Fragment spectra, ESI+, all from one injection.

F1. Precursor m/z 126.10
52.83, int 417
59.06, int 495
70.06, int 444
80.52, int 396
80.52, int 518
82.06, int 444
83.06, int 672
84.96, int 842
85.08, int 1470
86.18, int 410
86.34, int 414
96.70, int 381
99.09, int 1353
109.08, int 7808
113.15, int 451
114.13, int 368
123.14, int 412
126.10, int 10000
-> Best ion formula, uncertain: C6H12N3+. This spectrum alone may not be enough to confirm it.
Possible structures for C6H11N3 [M+H]+ (probability): 4-Methylhistamine, Cc1[nH]cnc1CCN, p=0.16 | 1-Methylhistamine, Cn1cnc(CCN)c1, p=0.04 | none of these, p=0.80

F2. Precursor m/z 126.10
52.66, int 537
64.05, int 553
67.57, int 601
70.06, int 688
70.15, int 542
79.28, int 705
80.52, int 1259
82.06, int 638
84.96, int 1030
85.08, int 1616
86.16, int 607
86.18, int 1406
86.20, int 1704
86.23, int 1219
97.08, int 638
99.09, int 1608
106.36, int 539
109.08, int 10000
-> Best ion formula, uncertain: C6H12N3+. This spectrum alone may not be enough to confirm it.
Possible structures for C6H11N3 [M+H]+ (probability): 4-Methylhistamine, Cc1[nH]cnc1CCN, p=0.16 | 1-Methylhistamine, Cn1cnc(CCN)c1, p=0.04 | none of these, p=0.80

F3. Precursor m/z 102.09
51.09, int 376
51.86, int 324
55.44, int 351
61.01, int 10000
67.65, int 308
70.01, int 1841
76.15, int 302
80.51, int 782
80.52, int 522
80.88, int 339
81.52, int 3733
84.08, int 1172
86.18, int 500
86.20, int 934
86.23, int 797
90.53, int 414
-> Best ion formula, uncertain: C5H12NO+. This spectrum alone may not be enough to confirm it.

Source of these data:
Acquired on: LTQ Orbitrap Discovery (Thermo Scientific)
Sample metadata: run type: standard
Dataset: MetaboLights MTBLS20 - GNPS Annotation of the human adult urinary metabolome and metabolite identification using ultra high performance liquid chromatography coupled to a LTQ-Orbitrap mass spectrometer
Accession: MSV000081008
